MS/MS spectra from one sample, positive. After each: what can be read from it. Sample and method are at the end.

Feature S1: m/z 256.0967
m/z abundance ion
165.0701 34
182.0966 551 C13H12N+
183.1001 102
192.0657 36
210.0914 409 C14H12NO+
211.0948 93
212.0926 43
228.1019 1000 C14H14NO2+
229.1053 237
230.1070 35
234.9521 28
256.0967 30 precursor
Assignment: Ion formula probably C15H14NO3+. Confidence 0.77. Retention time: 553 s.

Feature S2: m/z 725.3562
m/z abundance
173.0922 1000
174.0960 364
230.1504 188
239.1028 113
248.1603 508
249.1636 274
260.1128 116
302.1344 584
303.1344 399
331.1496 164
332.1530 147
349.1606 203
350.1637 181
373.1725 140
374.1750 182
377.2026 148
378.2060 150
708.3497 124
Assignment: By mass alone: 173.0922 C7H13N2O3+. Retention time: 554 s.

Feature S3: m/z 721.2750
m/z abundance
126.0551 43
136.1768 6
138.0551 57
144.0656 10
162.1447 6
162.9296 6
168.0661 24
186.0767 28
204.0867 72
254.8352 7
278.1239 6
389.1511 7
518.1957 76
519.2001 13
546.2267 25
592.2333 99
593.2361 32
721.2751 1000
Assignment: By mass alone: 168.0661 C8H10NO3+, 144.0656 C6H10NO3+, 138.0551 C7H8NO2+, 126.0551 C6H8NO2+. Retention time: 555 s.

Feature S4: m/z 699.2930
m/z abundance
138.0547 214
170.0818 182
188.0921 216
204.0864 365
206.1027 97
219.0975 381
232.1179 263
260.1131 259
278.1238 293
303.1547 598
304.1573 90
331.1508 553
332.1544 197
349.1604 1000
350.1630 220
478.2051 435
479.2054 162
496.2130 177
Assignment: By mass alone: 170.0818 C8H12NO3+. Retention time: 558 s.

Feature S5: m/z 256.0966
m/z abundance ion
165.0697 35
182.0965 511 C13H12N+
183.0999 104
192.0656 41 C10H10NO3+
210.0914 405 C14H12NO+
211.0948 84
212.0916 49
228.1019 1000 C14H14NO2+
229.1053 239
230.1054 23
234.9516 27
256.0965 34 precursor
Assignment: Ion formula probably C15H14NO3+. Confidence 0.77. Retention time: 558 s.

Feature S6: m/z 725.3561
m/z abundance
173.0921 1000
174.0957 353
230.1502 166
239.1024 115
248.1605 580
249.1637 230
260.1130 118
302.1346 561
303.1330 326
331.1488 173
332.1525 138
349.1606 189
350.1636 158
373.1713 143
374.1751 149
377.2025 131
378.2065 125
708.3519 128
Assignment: By mass alone: 173.0921 C7H13N2O3+. Retention time: 560 s.

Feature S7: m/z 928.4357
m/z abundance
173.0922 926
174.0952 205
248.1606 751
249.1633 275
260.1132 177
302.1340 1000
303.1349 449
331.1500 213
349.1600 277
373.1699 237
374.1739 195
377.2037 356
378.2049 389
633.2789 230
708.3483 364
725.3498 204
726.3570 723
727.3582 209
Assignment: Losses from the precursor: C8H13NO5 to 725.3498. By mass alone: 173.0922 C7H13N2O3+. Retention time: 561 s.

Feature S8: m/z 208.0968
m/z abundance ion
134.0965 553 C9H12N+
135.0998 62
136.1126 21
138.0918 24
162.0914 1000 C10H12NO+
163.0951 134
164.0704 54 C9H10NO2+
164.1075 73 C10H14NO+
180.1019 324 C10H14NO2+
181.1055 47
182.0814 82 C9H12NO3+
182.1189 24
184.9695 36
186.9648 43
190.0862 181 C11H12NO2+
191.0902 32
208.0968 305 precursor
Assignment: Ion C11H14NO3+, likely [M+H]+ of C11H13NO3; structure open. Confidence 0.77. Retention time: 562 s.

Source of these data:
Sample origin: Clostridium difficile
MS platform: UHPLC dionex 3000- qExactive Focus
Sample: medium: sporulation medium; time: 6 h exponential growth; genotype: csfV ΔpgdA ΔpgdB triple mutant; material: peptidoglycan muropeptides from vegetative cells; strain: 630Δerm
Study: 2020 LCMS CdifficilePGs deacetylation
Repository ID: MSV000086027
